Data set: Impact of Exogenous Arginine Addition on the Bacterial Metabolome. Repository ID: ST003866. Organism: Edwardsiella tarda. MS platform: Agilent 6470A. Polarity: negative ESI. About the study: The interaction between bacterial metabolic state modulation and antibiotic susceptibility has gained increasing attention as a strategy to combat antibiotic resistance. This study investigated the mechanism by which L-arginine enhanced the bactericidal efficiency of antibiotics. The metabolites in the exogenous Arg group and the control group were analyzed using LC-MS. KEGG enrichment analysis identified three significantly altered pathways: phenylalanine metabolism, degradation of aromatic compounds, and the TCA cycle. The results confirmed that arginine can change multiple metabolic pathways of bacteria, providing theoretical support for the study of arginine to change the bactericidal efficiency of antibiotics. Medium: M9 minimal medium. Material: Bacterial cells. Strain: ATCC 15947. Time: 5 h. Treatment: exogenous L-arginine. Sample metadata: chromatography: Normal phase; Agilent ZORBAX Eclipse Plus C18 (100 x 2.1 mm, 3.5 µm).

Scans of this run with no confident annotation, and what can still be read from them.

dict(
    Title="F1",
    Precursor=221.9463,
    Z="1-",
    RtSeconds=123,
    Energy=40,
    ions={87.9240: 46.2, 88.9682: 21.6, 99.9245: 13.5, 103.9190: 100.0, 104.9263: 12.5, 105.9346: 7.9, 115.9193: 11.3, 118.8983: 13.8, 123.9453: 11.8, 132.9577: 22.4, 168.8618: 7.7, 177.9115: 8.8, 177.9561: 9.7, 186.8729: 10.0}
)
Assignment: Likely inorganic or metal-containing ion. Estimated probability 0.80.

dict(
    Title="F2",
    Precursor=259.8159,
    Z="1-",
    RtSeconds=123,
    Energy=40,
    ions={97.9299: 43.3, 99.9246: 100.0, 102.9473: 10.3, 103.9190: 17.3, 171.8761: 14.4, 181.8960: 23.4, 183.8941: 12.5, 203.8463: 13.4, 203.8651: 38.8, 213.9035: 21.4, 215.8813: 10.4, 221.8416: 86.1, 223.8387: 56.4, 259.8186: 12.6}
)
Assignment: Likely inorganic or metal-containing ion. Estimated probability 0.80. The spectrum may be mixed.

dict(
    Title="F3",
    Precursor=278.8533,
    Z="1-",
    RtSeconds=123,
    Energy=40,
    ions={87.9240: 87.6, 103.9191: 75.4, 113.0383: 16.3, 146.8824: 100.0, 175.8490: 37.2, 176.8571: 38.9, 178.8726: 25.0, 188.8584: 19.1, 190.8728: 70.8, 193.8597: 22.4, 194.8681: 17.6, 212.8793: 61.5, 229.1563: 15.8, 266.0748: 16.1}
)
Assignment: Likely inorganic or metal-containing ion. Estimated probability 0.80. The spectrum may be mixed.

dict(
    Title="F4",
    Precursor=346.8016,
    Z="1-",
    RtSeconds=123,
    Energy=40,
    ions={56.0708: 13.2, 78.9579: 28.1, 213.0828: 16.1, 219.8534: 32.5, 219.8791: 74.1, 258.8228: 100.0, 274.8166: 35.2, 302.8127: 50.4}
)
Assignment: Likely inorganic or metal-containing ion. Estimated probability 0.65.

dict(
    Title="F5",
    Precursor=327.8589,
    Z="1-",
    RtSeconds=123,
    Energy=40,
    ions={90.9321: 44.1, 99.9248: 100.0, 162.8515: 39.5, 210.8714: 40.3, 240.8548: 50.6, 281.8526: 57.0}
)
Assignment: Likely inorganic or metal-containing ion. Estimated probability 0.65.

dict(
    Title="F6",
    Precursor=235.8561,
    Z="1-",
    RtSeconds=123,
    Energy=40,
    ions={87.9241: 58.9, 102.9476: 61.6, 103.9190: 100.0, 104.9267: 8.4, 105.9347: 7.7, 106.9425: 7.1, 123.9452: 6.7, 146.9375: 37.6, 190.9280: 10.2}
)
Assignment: Likely inorganic or metal-containing ion. Estimated probability 0.80. The spectrum may be mixed.

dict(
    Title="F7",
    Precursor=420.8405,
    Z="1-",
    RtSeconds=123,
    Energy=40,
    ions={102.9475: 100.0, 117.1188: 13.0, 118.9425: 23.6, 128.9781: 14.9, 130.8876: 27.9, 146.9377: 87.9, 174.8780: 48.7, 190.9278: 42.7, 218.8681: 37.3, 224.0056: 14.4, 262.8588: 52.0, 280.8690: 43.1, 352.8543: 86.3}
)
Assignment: Likely inorganic or metal-containing ion. Estimated probability 0.80.

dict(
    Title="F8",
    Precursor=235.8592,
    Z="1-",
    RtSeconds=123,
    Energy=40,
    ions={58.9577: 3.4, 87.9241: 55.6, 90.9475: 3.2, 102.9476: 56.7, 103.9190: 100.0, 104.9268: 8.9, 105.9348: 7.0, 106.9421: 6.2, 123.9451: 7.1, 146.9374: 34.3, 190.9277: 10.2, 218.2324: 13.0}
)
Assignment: Likely inorganic or metal-containing ion. Estimated probability 0.80. The spectrum may be mixed.

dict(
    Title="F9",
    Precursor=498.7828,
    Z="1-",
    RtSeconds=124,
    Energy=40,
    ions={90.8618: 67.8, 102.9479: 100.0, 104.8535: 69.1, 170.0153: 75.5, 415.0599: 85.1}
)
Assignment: Likely inorganic or metal-containing ion. This scan alone may not settle the call. Estimated probability 0.78.

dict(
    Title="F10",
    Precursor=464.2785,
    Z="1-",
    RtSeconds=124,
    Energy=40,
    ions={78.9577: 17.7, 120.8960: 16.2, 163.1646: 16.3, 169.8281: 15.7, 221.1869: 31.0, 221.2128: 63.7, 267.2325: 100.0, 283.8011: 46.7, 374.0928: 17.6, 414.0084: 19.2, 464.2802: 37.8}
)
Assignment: Likely formula C22H44NO7P ([M-H]-, ion C22H43NO7P-). Class: Glycerophospholipids. Estimated probability 0.91.
Peak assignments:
- m/z 464.2802 C22H43NO7P- precursor
- m/z 267.2325 C17H31O2-
- m/z 78.9577 O3P-

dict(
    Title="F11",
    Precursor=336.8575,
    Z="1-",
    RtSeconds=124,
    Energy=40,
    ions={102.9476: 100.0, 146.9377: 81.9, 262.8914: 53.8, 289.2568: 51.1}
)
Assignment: Likely inorganic or metal-containing ion. Estimated probability 0.65.

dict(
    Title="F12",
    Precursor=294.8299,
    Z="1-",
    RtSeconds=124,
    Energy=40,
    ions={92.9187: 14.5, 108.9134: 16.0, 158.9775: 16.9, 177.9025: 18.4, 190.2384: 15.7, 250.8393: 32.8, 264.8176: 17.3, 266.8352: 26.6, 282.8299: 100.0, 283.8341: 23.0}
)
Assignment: Likely inorganic or metal-containing ion. Estimated probability 0.80. The spectrum may be mixed.

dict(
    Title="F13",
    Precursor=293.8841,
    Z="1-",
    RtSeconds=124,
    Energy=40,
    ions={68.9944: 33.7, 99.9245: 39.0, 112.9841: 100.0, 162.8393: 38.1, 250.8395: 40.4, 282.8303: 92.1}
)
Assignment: Likely inorganic or metal-containing ion. Estimated probability 0.80.

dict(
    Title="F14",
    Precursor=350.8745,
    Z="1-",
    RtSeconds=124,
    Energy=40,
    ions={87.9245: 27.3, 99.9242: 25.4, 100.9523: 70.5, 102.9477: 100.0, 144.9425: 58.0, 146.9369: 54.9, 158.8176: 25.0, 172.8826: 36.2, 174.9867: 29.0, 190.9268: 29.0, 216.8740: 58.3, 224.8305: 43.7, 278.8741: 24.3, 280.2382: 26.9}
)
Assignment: Likely inorganic or metal-containing ion. Estimated probability 0.80. The spectrum may be mixed.

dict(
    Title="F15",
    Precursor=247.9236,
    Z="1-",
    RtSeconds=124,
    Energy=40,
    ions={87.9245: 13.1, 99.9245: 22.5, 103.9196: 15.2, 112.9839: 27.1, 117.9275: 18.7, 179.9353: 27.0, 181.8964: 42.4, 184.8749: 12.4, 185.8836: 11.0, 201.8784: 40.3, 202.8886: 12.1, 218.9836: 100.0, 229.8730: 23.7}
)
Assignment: Likely inorganic or metal-containing ion. Estimated probability 0.80. The spectrum may be mixed.

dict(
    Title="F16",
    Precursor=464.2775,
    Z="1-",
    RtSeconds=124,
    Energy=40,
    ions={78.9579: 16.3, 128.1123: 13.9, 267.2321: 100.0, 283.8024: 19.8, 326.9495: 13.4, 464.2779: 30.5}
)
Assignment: Probably LPE 17:1, C22H44NO7P, as [M-H]-. Estimated probability 0.85.
Peak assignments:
- m/z 464.2779 C22H43NO7P- precursor
- m/z 267.2321 C17H31O2-
- m/z 78.9579 O3P-

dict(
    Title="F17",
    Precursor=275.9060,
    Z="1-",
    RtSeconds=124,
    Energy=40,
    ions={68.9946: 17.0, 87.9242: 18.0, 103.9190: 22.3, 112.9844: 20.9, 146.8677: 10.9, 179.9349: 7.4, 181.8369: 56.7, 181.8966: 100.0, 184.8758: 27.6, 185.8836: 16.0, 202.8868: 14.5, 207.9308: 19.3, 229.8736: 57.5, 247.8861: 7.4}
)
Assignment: Likely inorganic or metal-containing ion. Estimated probability 0.80. The spectrum may be mixed.

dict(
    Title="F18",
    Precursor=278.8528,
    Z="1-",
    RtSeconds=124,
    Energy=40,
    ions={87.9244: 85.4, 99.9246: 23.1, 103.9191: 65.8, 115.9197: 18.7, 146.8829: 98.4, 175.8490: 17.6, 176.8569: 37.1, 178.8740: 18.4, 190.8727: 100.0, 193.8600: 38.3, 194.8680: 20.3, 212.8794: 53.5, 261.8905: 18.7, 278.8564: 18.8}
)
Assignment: Likely inorganic or metal-containing ion. Estimated probability 0.80.

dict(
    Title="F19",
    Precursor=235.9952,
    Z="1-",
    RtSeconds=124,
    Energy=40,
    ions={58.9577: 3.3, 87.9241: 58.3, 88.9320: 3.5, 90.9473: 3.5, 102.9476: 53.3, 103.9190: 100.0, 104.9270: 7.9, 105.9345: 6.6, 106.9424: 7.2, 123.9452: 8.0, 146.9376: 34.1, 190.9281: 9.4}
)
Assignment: Likely inorganic or metal-containing ion. Estimated probability 0.80. The spectrum may be mixed.

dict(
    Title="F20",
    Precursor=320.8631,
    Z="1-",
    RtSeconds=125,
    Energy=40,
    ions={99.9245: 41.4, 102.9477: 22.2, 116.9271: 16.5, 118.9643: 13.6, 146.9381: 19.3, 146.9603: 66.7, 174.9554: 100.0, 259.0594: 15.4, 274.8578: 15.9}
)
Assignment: Likely inorganic or metal-containing ion. Estimated probability 0.80. The spectrum may be mixed.

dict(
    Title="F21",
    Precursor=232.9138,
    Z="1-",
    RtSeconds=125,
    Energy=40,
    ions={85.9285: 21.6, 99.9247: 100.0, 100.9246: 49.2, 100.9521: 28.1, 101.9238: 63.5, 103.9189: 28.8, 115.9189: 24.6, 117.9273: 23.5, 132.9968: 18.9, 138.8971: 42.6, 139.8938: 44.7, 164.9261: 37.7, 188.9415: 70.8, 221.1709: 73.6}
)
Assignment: Likely inorganic or metal-containing ion. Estimated probability 0.80. The spectrum may be mixed.

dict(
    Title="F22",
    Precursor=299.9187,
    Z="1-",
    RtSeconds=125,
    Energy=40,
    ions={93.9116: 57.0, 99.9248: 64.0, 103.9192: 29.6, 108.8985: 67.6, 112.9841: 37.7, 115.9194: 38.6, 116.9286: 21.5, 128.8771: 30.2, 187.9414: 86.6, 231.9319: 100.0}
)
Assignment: Likely inorganic or metal-containing ion. Estimated probability 0.80.

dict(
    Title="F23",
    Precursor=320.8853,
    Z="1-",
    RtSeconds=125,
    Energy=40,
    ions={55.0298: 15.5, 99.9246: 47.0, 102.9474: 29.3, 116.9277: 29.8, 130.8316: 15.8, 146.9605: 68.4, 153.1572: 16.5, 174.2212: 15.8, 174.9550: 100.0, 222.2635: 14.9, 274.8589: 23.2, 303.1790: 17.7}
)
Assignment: Likely inorganic or metal-containing ion. Estimated probability 0.80.

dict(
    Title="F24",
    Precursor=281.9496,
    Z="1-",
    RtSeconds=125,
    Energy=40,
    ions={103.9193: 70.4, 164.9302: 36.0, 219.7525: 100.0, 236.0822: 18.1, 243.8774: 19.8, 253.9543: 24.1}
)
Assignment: Likely inorganic or metal-containing ion. Estimated probability 0.65.

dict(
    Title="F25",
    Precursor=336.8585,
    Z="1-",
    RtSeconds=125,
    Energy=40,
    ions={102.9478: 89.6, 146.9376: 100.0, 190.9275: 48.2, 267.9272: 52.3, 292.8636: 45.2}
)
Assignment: Likely inorganic or metal-containing ion. Estimated probability 0.65. The spectrum may be mixed.

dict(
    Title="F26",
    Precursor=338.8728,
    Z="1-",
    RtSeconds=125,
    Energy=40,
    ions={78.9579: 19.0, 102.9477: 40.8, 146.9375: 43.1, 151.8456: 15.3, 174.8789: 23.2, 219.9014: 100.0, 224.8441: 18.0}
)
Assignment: Likely inorganic or metal-containing ion. Estimated probability 0.65. The spectrum may be mixed.

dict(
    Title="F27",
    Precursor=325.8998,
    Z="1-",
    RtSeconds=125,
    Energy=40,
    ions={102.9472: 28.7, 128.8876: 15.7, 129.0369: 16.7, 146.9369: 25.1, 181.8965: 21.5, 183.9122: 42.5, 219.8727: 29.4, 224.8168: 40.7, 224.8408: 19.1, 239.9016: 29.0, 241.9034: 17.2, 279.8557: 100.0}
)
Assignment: Likely inorganic or metal-containing ion. Estimated probability 0.65. The spectrum may be mixed.

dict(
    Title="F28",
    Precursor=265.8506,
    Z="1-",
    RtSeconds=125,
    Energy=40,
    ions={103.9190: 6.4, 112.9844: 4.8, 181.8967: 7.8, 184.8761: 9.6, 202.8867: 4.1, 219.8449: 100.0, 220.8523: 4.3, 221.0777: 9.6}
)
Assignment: Likely inorganic or metal-containing ion. Estimated probability 0.80.

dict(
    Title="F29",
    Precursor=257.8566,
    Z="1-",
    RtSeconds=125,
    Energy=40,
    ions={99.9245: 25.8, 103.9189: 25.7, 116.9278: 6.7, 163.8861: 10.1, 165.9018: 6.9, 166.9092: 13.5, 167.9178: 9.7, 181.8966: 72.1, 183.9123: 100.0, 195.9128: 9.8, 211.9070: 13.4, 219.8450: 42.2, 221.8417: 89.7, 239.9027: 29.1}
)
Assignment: Likely inorganic or metal-containing ion. Estimated probability 0.80. The spectrum may be mixed.
